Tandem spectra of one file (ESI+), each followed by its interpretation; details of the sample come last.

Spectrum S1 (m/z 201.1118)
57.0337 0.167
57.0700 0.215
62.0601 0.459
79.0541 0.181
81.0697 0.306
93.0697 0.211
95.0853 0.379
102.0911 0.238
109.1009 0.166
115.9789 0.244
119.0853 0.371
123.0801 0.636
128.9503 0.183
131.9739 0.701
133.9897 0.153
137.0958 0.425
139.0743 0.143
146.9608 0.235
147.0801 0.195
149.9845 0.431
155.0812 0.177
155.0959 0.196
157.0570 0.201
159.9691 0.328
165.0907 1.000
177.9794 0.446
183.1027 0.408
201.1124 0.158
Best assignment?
Losses from the precursor: 2 H2O to 165.0907, 3 H2O to 147.0801, CH2O2 + H2O to 137.0958. By mass alone: 155.0812 C7H11N2O2+, 137.0958 C9H13O+, 123.0801 C8H11O+, 109.1009 C8H13+, 95.0853 C7H11+, 93.0697 C7H9+, 81.0697 C6H9+, 79.0541 C6H7+, 62.0601 C2H8NO+, 57.0700 C4H9+, 57.0337 C3H5O+. tR 1.9 min.

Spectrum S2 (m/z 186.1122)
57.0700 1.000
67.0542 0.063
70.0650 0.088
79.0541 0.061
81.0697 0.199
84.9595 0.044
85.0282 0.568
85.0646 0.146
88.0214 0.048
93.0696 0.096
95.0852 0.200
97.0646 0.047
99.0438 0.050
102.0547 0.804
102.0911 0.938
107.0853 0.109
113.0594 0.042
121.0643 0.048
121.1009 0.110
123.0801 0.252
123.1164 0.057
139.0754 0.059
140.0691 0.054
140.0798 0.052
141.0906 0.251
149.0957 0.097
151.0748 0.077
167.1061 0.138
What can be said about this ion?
Likely formula C9H15NO3 ([M+H]+, ion C9H16NO3+). tR 1.9 min.
Chance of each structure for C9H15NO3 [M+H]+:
  CC(=O)CC(=O)NC(=O)CC(C)C (in silico), p=0.07
  2-methyl-N-(3-oxobutanoyl)butanamide, CCC(C)C(=O)NC(=O)CC(C)=O, p=0.06
  N-(3-oxobutanoyl)pentanamide, CCCCC(=O)NC(=O)CC(C)=O, p=0.04
  not listed, p=0.83
Peaks:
  57.0700 C4H9+
  67.0542 C5H7+
  70.0650 C4H8N+
  79.0541 C6H7+
  81.0697 C6H9+
  85.0282 C4H5O2+
  85.0646 C5H9O+
  93.0696 C7H9+ (C2H7NO3 lost)
  95.0852 C7H11+ (C2H5NO3 lost)
  97.0646 C6H9O+ (C3H7NO2 lost)
  99.0438 C5H7O2+ (C4H9NO lost)
  102.0547 C4H8NO2+ (C5H8O lost)
  102.0911 C5H12NO+ (C4H4O2 lost)
  107.0853 C8H11+ (CH5NO3 lost)
  113.0594 C6H9O2+ (C3H7NO lost)
  121.0643 C8H9O+ (CH7NO2 lost)
  123.0801 C8H11O+ (CH5NO2 lost)
  139.0754 C8H11O2+ (CH5NO lost)
  141.0906 C8H13O2+ (CH3NO lost)
  151.0748 C9H11O2+ (H2O + NH3 lost)

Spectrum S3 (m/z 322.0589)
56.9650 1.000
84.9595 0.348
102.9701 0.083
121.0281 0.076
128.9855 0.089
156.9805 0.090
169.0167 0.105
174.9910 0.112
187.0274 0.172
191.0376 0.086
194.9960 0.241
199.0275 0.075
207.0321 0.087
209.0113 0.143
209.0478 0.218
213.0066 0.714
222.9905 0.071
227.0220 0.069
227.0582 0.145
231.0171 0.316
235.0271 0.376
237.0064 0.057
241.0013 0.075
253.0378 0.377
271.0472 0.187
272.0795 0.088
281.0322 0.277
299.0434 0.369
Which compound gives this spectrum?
Likely calcium adduct ion: CaC13H16NO6+. tR 2.0 min.

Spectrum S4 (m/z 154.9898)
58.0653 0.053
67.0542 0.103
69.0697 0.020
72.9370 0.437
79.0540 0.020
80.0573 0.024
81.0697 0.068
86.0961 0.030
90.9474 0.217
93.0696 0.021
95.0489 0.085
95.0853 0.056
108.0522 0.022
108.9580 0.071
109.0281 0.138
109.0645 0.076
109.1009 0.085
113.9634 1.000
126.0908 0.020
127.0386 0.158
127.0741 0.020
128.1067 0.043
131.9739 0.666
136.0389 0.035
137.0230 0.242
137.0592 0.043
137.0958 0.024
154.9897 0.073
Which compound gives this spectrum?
Likely iron adduct ion: FeC4H7N2O+. tR 2.0 min.

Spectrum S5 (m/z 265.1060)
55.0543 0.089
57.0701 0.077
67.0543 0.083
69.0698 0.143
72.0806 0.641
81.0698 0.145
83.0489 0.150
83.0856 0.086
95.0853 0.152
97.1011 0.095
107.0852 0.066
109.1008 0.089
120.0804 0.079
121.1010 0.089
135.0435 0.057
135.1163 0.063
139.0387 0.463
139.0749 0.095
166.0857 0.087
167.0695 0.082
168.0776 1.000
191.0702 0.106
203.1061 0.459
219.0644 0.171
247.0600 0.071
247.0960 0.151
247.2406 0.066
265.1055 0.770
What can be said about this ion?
Likely formula C14H16O5 ([M+H]+, ion C14H17O5+). tR 2.0 min.
Chance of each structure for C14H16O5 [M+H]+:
  COc1cc(C(C)C2OC(=O)C=C2C)oc(=O)c1C, p=0.38
  CCc1c(O)cc(C(C)C2OC(=O)C=C2C)oc1=O (in silico), p=0.03
  not listed, p=0.59
Peaks:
  55.0543 C4H7+
  57.0701 C4H9+
  67.0543 C5H7+
  69.0698 C5H9+
  81.0698 C6H9+
  83.0489 C5H7O+
  83.0856 C6H11+
  95.0853 C7H11+
  97.1011 C7H13+
  107.0852 C8H11+
  109.1008 C8H13+
  121.1010 C9H13+
  135.0435 C8H7O2+
  135.1163 C10H15+
  139.0387 C7H7O3+
  139.0749 C8H11O2+
  167.0695 C9H11O3+ (C5H6O2 lost)
  168.0776 C9H12O3+•
  191.0702 C11H11O3+ (C3H6O2 lost)
  203.1061 C13H15O2+ (CH2O3 lost)
  219.0644 C12H11O4+ (C2H6O lost)
  247.0960 C14H15O4+ (H2O lost)
  265.1055 C14H17O5+ precursor

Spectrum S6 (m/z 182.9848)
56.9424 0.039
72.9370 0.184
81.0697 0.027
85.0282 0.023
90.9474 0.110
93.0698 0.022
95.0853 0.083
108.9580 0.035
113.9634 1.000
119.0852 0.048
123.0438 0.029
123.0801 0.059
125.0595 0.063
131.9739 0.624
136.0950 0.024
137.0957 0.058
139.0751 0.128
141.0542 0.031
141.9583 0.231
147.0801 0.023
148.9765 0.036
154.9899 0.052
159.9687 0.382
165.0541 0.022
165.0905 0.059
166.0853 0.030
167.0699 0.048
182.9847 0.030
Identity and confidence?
Likely iron adduct ion: FeC5H7N2O2+. This scan alone may not settle the call. tR 2.0 min.

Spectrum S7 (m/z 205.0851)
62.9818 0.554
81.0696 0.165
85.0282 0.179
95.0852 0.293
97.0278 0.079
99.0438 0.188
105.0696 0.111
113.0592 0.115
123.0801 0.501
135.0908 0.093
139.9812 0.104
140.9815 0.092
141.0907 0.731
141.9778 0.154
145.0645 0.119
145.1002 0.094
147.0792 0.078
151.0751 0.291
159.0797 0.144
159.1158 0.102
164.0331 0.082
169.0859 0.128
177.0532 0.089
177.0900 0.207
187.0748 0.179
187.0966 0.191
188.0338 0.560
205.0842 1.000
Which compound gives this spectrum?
Composition C12H13O3+; not identified further. This scan alone may not settle the call. tR 2.0 min.

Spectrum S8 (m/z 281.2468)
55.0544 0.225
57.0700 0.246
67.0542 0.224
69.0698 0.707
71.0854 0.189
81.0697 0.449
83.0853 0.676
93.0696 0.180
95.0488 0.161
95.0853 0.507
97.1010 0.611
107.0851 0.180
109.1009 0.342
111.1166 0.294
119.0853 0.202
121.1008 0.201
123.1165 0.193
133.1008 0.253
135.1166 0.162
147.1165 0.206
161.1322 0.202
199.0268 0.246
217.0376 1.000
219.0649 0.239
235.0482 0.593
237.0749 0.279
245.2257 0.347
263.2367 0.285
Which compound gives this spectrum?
Composition C18H33O2+; not identified further. Likely class: Fatty Acyls. tR 2.0 min.
Peaks:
  55.0544 C4H7+
  57.0700 C4H9+
  67.0542 C5H7+
  69.0698 C5H9+
  71.0854 C5H11+
  81.0697 C6H9+
  83.0853 C6H11+
  93.0696 C7H9+
  95.0488 C6H7O+
  95.0853 C7H11+
  97.1010 C7H13+
  107.0851 C8H11+
  109.1009 C8H13+
  111.1166 C8H15+
  119.0853 C9H11+
  121.1008 C9H13+
  123.1165 C9H15+
  133.1008 C10H13+
  135.1166 C10H15+
  147.1165 C11H15+
  245.2257 C18H29+ (2 H2O lost)
  263.2367 C18H31O+ (H2O lost)

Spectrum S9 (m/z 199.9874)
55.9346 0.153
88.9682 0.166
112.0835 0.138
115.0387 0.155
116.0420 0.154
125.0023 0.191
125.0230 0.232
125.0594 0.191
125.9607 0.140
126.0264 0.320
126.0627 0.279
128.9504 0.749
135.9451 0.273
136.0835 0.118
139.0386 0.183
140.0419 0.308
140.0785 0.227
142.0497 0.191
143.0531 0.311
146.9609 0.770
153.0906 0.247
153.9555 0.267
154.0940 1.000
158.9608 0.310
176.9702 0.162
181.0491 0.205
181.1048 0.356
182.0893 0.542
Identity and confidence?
Likely iron adduct ion: FeC5H8N2O3+. This scan alone may not settle the call. tR 2.0 min.

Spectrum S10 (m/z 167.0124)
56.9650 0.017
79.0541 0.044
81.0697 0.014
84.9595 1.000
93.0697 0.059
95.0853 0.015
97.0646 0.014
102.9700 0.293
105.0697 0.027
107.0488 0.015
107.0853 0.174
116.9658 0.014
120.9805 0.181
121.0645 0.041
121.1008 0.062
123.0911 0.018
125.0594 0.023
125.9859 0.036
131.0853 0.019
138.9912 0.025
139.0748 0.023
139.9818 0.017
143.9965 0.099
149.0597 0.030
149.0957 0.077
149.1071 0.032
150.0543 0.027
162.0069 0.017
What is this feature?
Reads as inorganic or metal-containing ion. tR 2.1 min.

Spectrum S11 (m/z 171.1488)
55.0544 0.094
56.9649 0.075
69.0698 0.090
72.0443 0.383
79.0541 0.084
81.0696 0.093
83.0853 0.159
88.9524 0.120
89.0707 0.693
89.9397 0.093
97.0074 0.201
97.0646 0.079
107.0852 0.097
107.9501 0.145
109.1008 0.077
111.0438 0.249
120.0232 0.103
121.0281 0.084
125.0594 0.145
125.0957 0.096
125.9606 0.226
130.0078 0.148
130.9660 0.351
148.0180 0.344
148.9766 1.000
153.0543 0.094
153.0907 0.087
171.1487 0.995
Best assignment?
Best ion formula, uncertain: C9H19N2O+. Some main peaks are unassigned, so the spectrum may be mixed. tR 2.1 min.

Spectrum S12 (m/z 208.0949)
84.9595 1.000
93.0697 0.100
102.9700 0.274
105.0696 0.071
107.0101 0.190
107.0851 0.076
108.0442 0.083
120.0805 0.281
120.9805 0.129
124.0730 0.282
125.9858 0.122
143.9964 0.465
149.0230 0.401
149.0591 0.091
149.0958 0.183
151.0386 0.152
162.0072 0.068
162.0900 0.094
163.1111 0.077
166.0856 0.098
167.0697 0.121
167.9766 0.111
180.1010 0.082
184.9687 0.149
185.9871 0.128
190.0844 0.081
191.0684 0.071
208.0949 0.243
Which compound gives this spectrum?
By mass alone: 149.0958 C10H13O+, 120.0805 C8H10N+, 108.0442 C6H6NO+, 107.0851 C8H11+, 105.0696 C8H9+, 93.0697 C7H9+. tR 2.1 min.

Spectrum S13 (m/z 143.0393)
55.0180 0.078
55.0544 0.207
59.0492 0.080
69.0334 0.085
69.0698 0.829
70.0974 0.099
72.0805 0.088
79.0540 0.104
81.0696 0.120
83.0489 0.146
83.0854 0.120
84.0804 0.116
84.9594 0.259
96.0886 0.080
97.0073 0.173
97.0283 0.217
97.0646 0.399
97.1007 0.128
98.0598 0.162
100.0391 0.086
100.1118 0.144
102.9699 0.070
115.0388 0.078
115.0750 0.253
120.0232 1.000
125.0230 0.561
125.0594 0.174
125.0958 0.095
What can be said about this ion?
By mass alone: 98.0598 C5H8NO+, 97.0646 C6H9O+, 83.0489 C5H7O+, 81.0696 C6H9+, 79.0540 C6H7+, 69.0698 C5H9+, 69.0334 C4H5O+. tR 2.1 min.

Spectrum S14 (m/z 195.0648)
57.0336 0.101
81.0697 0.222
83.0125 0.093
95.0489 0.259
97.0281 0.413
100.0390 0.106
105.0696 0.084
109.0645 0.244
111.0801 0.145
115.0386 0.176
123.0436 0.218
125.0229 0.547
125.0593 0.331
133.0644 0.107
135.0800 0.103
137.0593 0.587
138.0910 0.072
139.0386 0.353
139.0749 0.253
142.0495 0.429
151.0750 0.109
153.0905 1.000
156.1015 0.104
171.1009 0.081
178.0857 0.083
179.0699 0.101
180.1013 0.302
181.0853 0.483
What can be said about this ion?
Likely formula C10H10O4 ([M+H]+, ion C10H11O4+). tR 2.2 min.
Peaks:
  57.0336 C3H5O+
  81.0697 C6H9+
  83.0125 C4H3O2+
  95.0489 C6H7O+
  97.0281 C5H5O2+ (C5H6O2 lost)
  105.0696 C8H9+ (C2H2O4 lost)
  109.0645 C7H9O+ (C3H2O3 lost)
  111.0801 C7H11O+ (C3O3 lost)
  115.0386 C5H7O3+ (C5H4O lost)
  123.0436 C7H7O2+ (C3H4O2 lost)
  125.0229 C6H5O3+ (C4H6O lost)
  125.0593 C7H9O2+ (C3H2O2 lost)
  133.0644 C9H9O+ (CH2O3 lost)
  137.0593 C8H9O2+ (C2H2O2 lost)
  139.0386 C7H7O3+ (C3H4O lost)
  139.0749 C8H11O2+ (C2O2 lost)
  151.0750 C9H11O2+ (CO2 lost)

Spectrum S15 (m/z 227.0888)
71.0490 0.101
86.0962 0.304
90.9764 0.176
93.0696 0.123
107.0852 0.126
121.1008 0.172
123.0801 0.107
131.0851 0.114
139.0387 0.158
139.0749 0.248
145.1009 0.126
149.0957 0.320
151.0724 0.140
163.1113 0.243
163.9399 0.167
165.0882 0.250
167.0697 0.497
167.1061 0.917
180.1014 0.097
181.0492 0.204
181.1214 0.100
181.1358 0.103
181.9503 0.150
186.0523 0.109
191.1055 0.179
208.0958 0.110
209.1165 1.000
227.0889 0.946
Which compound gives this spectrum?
By mass alone: 71.0490 C4H7O+. tR 2.2 min.

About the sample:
Source: Alternaria
Mass spectrometer: Q Exactive
Study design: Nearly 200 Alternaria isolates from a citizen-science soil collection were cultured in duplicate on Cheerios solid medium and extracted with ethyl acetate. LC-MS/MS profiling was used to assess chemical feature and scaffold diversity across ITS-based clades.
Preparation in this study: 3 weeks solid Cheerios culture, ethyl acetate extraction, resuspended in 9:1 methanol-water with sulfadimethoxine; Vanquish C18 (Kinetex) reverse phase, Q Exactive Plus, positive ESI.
Material: fungal culture extract
Method: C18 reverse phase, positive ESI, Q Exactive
Extract: ethyl acetate
Time: 3 weeks
Data set: Chemical and Genetic Fungal Diversity
